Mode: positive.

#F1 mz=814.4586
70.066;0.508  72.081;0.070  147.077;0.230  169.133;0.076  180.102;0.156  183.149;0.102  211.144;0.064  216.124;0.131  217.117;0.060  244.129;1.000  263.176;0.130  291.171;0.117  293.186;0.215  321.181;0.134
Tentative composition C36H62N9O12+. The selected precursor is its M+2 isotope peak. (p = 0.56). Observed at 247 s.

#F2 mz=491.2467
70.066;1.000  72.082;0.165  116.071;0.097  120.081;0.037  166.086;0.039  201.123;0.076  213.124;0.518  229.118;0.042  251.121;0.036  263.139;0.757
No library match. No confident formula. By mass alone: 116.071 C5H10NO2+, 72.082 C4H10N+, 70.066 C4H8N+. Commonly read as 70.066 (proline immonium), though other structures fit. Observed at 247 s.

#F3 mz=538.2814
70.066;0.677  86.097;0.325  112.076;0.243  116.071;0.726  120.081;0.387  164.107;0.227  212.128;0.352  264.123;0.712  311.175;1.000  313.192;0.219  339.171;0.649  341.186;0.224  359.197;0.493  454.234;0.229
Tentative composition C26H45NNaO7S+. This spectrum alone may not be enough to confirm it. (p = 0.58). Observed at 248 s.
Peak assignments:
- 264.123 C14H18NO4+
- 212.128 C11H18NO3+
- 164.107 C10H14NO+
- 120.081 C8H10N+
- 116.071 C5H10NO2+
- 112.076 C6H10NO+
- 86.097 C5H12N+
- 70.066 C4H8N+

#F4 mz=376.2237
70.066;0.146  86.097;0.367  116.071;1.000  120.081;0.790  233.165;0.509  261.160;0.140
Tentatively Leu-Phe-Pro, CC(C)CC(N)C(=O)NC(Cc1ccccc1)C(=O)N1CCCC1C(=O)O or a related isomer (C20H29N3O4, [M+H]+). Likely class: Carboxylic acids and derivatives. (p = 0.52). Observed at 248 s.
Peak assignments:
- 261.160 C15H21N2O2+ (loss of C5H9NO2)
- 233.165 C14H21N2O+ (loss of C6H9NO3)
- 120.081 C8H10N+
- 116.071 C5H10NO2+
- 86.097 C5H12N+
- 70.066 C4H8N+
Structure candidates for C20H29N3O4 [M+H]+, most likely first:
- 25% Leu-Phe-Pro, CC(C)CC(N)C(=O)NC(Cc1ccccc1)C(=O)N1CCCC1C(=O)O
- 9% Ile-Phe-Pro, CCC(C)C(N)C(=O)NC(Cc1ccccc1)C(=O)N1CCCC1C(=O)O
- 4% Phe-Leu-Pro, CC(C)CC(NC(=O)C(N)Cc1ccccc1)C(=O)N1CCCC1C(=O)O
- 4% Phe-Ile-Pro, CCC(C)C(NC(=O)C(N)Cc1ccccc1)C(=O)N1CCCC1C(=O)O
- 58% none of these

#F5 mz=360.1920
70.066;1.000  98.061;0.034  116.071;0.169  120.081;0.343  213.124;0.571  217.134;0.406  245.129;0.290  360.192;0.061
Likely Phe-Pro-Pro, NC(Cc1ccccc1)C(=O)N1CCCC1C(=O)N1CCCC1C(=O)O or a close isomer (C19H25N3O4, [M+H]+). Likely class: Polypeptides. (p = 0.74). Observed at 248 s.
Peak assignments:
- 360.192 C19H26N3O4+ (precursor)
- 245.129 C14H17N2O2+ (loss of C5H9NO2)
- 217.134 C13H17N2O+ (loss of C6H9NO3)
- 213.124 C10H17N2O3+ (loss of C9H9NO)
- 120.081 C8H10N+
- 116.071 C5H10NO2+
- 70.066 C4H8N+
Structure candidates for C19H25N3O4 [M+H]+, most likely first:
- 74% Phe-Pro-Pro, NC(Cc1ccccc1)C(=O)N1CCCC1C(=O)N1CCCC1C(=O)O
- 26% none of these

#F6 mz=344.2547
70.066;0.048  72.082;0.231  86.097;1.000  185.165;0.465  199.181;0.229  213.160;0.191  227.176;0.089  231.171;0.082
Tentatively Val-Leu-Ile, CCC(C)C(NC(=O)C(CC(C)C)NC(=O)C(N)C(C)C)C(=O)O or a related isomer (C17H33N3O4, [M+H]+). Likely class: Polypeptides. (p = 0.51). Observed at 249 s.
Peak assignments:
- 231.171 C11H23N2O3+ (loss of C6H11NO)
- 227.176 C12H23N2O2+ (loss of C5H11NO2)
- 213.160 C11H21N2O2+ (loss of C6H13NO2)
- 199.181 C11H23N2O+ (loss of C6H11NO3)
- 185.165 C10H21N2O+ (loss of C7H13NO3)
- 86.097 C5H12N+
- 72.082 C4H10N+
- 70.066 C4H8N+

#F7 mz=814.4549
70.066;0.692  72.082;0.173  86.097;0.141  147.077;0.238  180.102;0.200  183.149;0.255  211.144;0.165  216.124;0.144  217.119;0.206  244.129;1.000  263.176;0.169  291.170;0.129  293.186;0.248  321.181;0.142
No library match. No confident formula. By mass alone: 147.077 C5H11N2O3+, 86.097 C5H12N+, 70.066 C4H8N+. Commonly read as 70.066 (proline immonium), though other structures fit. Observed at 249 s.

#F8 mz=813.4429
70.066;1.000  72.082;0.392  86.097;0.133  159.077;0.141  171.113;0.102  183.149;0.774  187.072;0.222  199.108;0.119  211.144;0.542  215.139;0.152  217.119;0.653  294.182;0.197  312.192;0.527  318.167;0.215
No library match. No confident formula. By mass alone: 171.113 C8H15N2O2+, 159.077 C6H11N2O3+, 86.097 C5H12N+. Observed at 250 s.

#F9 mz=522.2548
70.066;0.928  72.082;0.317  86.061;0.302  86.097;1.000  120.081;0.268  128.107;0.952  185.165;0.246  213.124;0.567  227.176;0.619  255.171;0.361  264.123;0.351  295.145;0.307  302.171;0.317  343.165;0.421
C24H36N5O8+; most likely C24H35N5O8 as [M+H]+. No structure assigned. Likely class: Carboxylic acids and derivatives. This scan alone may not settle the call. (p = 0.86). Observed at 251 s.
Peak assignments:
- 343.165 C19H23N2O4+ (loss of C5H13N3O4)
- 302.171 C13H24N3O5+
- 295.145 C18H19N2O2+
- 264.123 C14H18NO4+
- 255.171 C13H23N2O3+
- 227.176 C12H23N2O2+
- 213.124 C10H17N2O3+
- 185.165 C10H21N2O+
- 128.107 C7H14NO+
- 120.081 C8H10N+
- 86.097 C5H12N+
- 86.061 C4H8NO+
- 72.082 C4H10N+
- 70.066 C4H8N+

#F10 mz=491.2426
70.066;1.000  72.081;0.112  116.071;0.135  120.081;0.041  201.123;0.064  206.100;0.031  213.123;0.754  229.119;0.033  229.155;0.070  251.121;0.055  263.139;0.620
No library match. Tentative formulas, best first: C22H39N2O8S+ 0.24. By mass alone: 116.071 C5H10NO2+, 72.081 C4H10N+, 70.066 C4H8N+. Commonly read as 70.066 (proline immonium), though other structures fit. Observed at 251 s.

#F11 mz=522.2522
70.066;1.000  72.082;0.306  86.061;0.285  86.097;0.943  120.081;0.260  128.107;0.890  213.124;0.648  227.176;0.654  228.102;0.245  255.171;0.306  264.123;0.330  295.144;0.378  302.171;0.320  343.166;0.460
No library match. No confident formula. By mass alone: 128.107 C7H14NO+, 120.081 C8H10N+, 86.097 C5H12N+, 86.061 C4H8NO+, 72.082 C4H10N+. Commonly read as 120.081 (phenylalanine immonium), 86.097 (leucine or isoleucine immonium), though other structures fit. Observed at 252 s.

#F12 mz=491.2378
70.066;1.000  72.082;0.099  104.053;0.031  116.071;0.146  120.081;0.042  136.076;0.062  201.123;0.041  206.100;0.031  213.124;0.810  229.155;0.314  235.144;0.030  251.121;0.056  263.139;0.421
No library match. No confident formula. By mass alone: 136.076 C8H10NO+, 116.071 C5H10NO2+, 72.082 C4H10N+, 70.066 C4H8N+. Commonly read as 70.066 (proline immonium), though other structures fit. Observed at 252 s.

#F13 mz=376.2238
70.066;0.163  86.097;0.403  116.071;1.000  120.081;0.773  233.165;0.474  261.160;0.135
Tentatively Leu-Phe-Pro, CC(C)CC(N)C(=O)NC(Cc1ccccc1)C(=O)N1CCCC1C(=O)O or a related isomer (C20H29N3O4, [M+H]+). Likely class: Carboxylic acids and derivatives. (p = 0.52). Observed at 254 s.
Peak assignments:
- 261.160 C15H21N2O2+ (loss of C5H9NO2)
- 233.165 C14H21N2O+ (loss of C6H9NO3)
- 120.081 C8H10N+
- 116.071 C5H10NO2+
- 86.097 C5H12N+
- 70.066 C4H8N+
Structure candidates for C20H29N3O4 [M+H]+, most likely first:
- 25% Leu-Phe-Pro, CC(C)CC(N)C(=O)NC(Cc1ccccc1)C(=O)N1CCCC1C(=O)O
- 9% Ile-Phe-Pro, CCC(C)C(N)C(=O)NC(Cc1ccccc1)C(=O)N1CCCC1C(=O)O
- 4% Phe-Leu-Pro, CC(C)CC(NC(=O)C(N)Cc1ccccc1)C(=O)N1CCCC1C(=O)O
- 4% Phe-Ile-Pro, CCC(C)C(NC(=O)C(N)Cc1ccccc1)C(=O)N1CCCC1C(=O)O
- 58% none of these

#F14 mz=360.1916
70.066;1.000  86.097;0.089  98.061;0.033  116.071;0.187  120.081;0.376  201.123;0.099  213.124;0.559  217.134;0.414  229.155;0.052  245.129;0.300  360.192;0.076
Tentatively Phe-Pro-Pro, NC(Cc1ccccc1)C(=O)N1CCCC1C(=O)N1CCCC1C(=O)O or a related isomer (C19H25N3O4, [M+H]+). This scan alone may not settle the call. (p = 0.58). Observed at 254 s.
Peak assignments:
- 360.192 C19H26N3O4+ (precursor)
- 245.129 C14H17N2O2+ (loss of C5H9NO2)
- 229.155 C11H21N2O3+ (loss of C8H5NO)
- 217.134 C13H17N2O+ (loss of C6H9NO3)
- 213.124 C10H17N2O3+ (loss of C9H9NO)
- 201.123 C9H17N2O3+ (loss of C10H9NO)
- 120.081 C8H10N+
- 116.071 C5H10NO2+
- 86.097 C5H12N+
- 70.066 C4H8N+
Structure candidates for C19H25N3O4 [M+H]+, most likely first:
- 58% Phe-Pro-Pro, NC(Cc1ccccc1)C(=O)N1CCCC1C(=O)N1CCCC1C(=O)O
- 42% none of these

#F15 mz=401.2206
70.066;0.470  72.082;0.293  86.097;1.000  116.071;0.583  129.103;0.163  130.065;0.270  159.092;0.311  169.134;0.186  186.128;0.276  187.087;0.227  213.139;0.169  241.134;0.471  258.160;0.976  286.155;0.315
Likely CC(C)C(NC(=O)C(N)Cc1c[nH]c2ccccc12)C(=O)N1CCCC1C(=O)O or a close isomer (C21H28N4O4, [M+H]+). Likely class: Carboxylic acids and derivatives. (p = 0.76). Observed at 254 s.
Peak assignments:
- 286.155 C16H20N3O2+ (loss of C5H9NO2)
- 258.160 C15H20N3O+ (loss of C6H9NO3)
- 241.134 C15H17N2O+ (loss of C6H12N2O3)
- 213.139 C14H17N2+ (loss of C7H12N2O4)
- 187.087 C11H11N2O+
- 186.128 C13H16N+
- 169.134 C9H17N2O+
- 159.092 C10H11N2+
- 130.065 C9H8N+
- 129.103 C6H13N2O+
- 116.071 C5H10NO2+
- 86.097 C5H12N+
- 72.082 C4H10N+
- 70.066 C4H8N+
Structure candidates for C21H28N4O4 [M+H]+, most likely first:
- 76% CC(C)C(NC(=O)C(N)Cc1c[nH]c2ccccc12)C(=O)N1CCCC1C(=O)O
- 24% none of these

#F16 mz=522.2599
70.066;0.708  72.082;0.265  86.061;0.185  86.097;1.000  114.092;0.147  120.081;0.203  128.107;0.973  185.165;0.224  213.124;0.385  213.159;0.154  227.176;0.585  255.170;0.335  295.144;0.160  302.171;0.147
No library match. No confident formula. By mass alone: 128.107 C7H14NO+, 120.081 C8H10N+, 114.092 C6H12NO+, 86.097 C5H12N+, 86.061 C4H8NO+. Commonly read as 120.081 (phenylalanine immonium), 86.097 (leucine or isoleucine immonium), though other structures fit. Observed at 255 s.

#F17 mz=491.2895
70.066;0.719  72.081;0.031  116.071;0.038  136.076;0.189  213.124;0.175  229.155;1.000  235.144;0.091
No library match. Tentative formulas, best first: C23H44N2O7P+ 0.11. By mass alone: 136.076 C8H10NO+, 70.066 C4H8N+. Commonly read as 136.076 (tyrosine immonium), 70.066 (proline immonium), though other structures fit. Observed at 256 s.

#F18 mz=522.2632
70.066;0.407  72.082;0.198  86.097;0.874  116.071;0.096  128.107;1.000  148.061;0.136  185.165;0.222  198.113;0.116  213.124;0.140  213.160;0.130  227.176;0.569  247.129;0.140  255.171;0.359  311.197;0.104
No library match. Tentative formulas, best first: C26H40N3O6S+ 0.20. By mass alone: 148.061 C5H10NO4+, 128.107 C7H14NO+, 116.071 C5H10NO2+, 86.097 C5H12N+. Commonly read as 86.097 (leucine or isoleucine immonium), though other structures fit. Observed at 256 s.

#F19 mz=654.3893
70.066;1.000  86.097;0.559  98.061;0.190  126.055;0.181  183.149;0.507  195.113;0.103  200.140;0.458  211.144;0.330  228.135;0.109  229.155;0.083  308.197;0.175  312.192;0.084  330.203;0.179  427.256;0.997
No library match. No confident formula. By mass alone: 126.055 C6H8NO2+, 98.061 C5H8NO+, 86.097 C5H12N+, 70.066 C4H8N+. Commonly read as 86.097 (leucine or isoleucine immonium), 70.066 (proline immonium), though other structures fit. Observed at 258 s.

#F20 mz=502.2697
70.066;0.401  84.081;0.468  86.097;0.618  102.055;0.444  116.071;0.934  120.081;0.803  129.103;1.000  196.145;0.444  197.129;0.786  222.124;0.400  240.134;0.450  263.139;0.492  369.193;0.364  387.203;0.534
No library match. Tentative formulas, best first: C22H40N5O6S+ 0.18. By mass alone: 129.103 C6H13N2O+, 120.081 C8H10N+, 116.071 C5H10NO2+, 102.055 C4H8NO2+, 86.097 C5H12N+, 84.081 C5H10N+. Commonly read as 120.081 (phenylalanine immonium), 86.097 (leucine or isoleucine immonium), 84.081 (lysine or pipecolate immonium), though other structures fit. Observed at 258 s.

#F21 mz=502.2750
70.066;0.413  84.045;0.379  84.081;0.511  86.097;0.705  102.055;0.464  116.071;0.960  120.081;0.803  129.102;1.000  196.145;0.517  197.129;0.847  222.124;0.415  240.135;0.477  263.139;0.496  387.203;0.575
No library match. No confident formula. By mass alone: 129.102 C6H13N2O+, 120.081 C8H10N+, 116.071 C5H10NO2+, 102.055 C4H8NO2+, 86.097 C5H12N+, 84.081 C5H10N+, 84.045 C4H6NO+, 70.066 C4H8N+. Commonly read as 120.081 (phenylalanine immonium), 86.097 (leucine or isoleucine immonium), 84.081 (lysine or pipecolate immonium), though other structures fit. Observed at 259 s.

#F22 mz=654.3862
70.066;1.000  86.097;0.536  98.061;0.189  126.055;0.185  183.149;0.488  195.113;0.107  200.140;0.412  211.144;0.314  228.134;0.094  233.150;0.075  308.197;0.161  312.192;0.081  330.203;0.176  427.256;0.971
Tentatively CCC(C)C(NC(=O)C(N)CC(N)=O)C(=O)N1CCCC1C(=O)N1CCCC1C(=O)NC(CC(C)C)C(=O)NC(C(=O)O)C(C)O or a related isomer (C30H51N7O9, [M+H]+). Likely class: Polypeptides. (p = 0.52). Observed at 261 s.
Peak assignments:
- 427.256 C20H35N4O6+
- 330.203 C15H28N3O5+
- 312.192 C15H26N3O4+
- 308.197 C16H26N3O3+
- 233.150 C10H21N2O4+
- 228.134 C10H18N3O3+
- 211.144 C11H19N2O2+
- 200.140 C9H18N3O2+
- 195.113 C10H15N2O2+
- 183.149 C10H19N2O+
- 126.055 C6H8NO2+
- 98.061 C5H8NO+
- 86.097 C5H12N+
- 70.066 C4H8N+
Structure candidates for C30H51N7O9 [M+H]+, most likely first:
- 52% CCC(C)C(NC(=O)C(N)CC(N)=O)C(=O)N1CCCC1C(=O)N1CCCC1C(=O)NC(CC(C)C)C(=O)NC(C(=O)O)C(C)O
- 6% CC(C)CC(NC(=O)C1CCCN1C(=O)C1CCCN1C(=O)C(CC(C)C)NC(=O)C(N)CC(N)=O)C(=O)NC(C(=O)O)C(C)O
- 3% CCC(C)C(NC(=O)C1CCCN1C(=O)C1CCCN1C(=O)C(NC(=O)C(N)CC(N)=O)C(C)CC)C(=O)NC(C(=O)O)C(C)O (in silico)
- 39% none of these

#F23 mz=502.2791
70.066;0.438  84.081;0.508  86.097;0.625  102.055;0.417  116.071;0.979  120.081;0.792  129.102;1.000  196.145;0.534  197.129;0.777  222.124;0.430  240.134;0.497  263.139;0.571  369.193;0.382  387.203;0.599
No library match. No confident formula. By mass alone: 129.102 C6H13N2O+, 120.081 C8H10N+, 116.071 C5H10NO2+, 102.055 C4H8NO2+, 86.097 C5H12N+, 84.081 C5H10N+, 70.066 C4H8N+. Commonly read as 120.081 (phenylalanine immonium), 86.097 (leucine or isoleucine immonium), 84.081 (lysine or pipecolate immonium), though other structures fit. Observed at 262 s.

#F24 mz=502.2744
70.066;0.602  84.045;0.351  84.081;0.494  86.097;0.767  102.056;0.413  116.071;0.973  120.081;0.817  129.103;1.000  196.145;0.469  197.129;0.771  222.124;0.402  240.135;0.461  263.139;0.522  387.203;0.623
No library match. No confident formula. By mass alone: 129.103 C6H13N2O+, 120.081 C8H10N+, 116.071 C5H10NO2+, 102.056 C4H8NO2+, 86.097 C5H12N+, 84.081 C5H10N+, 84.045 C4H6NO+. Commonly read as 120.081 (phenylalanine immonium), 86.097 (leucine or isoleucine immonium), 84.081 (lysine or pipecolate immonium), though other structures fit. Observed at 262 s.

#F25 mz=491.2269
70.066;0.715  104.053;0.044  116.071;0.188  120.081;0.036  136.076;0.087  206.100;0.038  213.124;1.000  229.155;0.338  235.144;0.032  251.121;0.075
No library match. No confident formula. By mass alone: 136.076 C8H10NO+, 116.071 C5H10NO2+, 70.066 C4H8N+. Commonly read as 70.066 (proline immonium), though other structures fit. Observed at 264 s.

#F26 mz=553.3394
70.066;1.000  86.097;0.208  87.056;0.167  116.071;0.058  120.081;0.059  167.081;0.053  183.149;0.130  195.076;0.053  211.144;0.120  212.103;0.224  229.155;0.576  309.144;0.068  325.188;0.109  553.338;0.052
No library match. No confident formula. By mass alone: 120.081 C8H10N+, 116.071 C5H10NO2+, 87.056 C3H7N2O+, 86.097 C5H12N+. Commonly read as 86.097 (leucine or isoleucine immonium), though other structures fit. Observed at 264 s.

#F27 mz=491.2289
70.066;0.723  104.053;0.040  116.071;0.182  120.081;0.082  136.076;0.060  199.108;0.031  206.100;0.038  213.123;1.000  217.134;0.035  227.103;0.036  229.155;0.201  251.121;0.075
Tentative composition C19H35N6O7S+. This spectrum alone may not be enough to confirm it. (p = 0.53). Observed at 267 s.
Peak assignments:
- 251.121 C13H19N2OS+
- 229.155 C11H21N2O3+
- 213.123 C10H17N2O3+
- 136.076 C8H10NO+
- 120.081 C8H10N+
- 116.071 C5H10NO2+
- 104.053 C4H10NS+
- 70.066 C4H8N+

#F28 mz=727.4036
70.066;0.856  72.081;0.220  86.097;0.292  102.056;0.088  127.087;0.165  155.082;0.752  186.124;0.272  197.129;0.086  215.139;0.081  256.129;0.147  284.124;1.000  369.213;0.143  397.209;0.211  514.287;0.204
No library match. No confident formula. By mass alone: 155.082 C7H11N2O2+, 127.087 C6H11N2O+, 102.056 C4H8NO2+, 86.097 C5H12N+, 72.081 C4H10N+, 70.066 C4H8N+. Commonly read as 86.097 (leucine or isoleucine immonium), 70.066 (proline immonium), though other structures fit. Observed at 268 s.

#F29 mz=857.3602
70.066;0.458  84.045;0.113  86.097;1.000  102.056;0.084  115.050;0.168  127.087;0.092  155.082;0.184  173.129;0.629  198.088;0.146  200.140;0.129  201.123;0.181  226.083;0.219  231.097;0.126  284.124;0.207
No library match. No confident formula. By mass alone: 173.129 C8H17N2O2+, 155.082 C7H11N2O2+, 127.087 C6H11N2O+, 115.050 C4H7N2O2+, 102.056 C4H8NO2+, 86.097 C5H12N+, 84.045 C4H6NO+. Commonly read as 86.097 (leucine or isoleucine immonium), though other structures fit. Observed at 268 s.

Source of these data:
Organism or sample type: Bacteroides vulgatus
Acquired on: Q Exactive
Time: 18 h
Treatment: chemical mixture added
Method: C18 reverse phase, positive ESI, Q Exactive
Strain: ATCC 8482
Extract: methanol-water 1:1
Project: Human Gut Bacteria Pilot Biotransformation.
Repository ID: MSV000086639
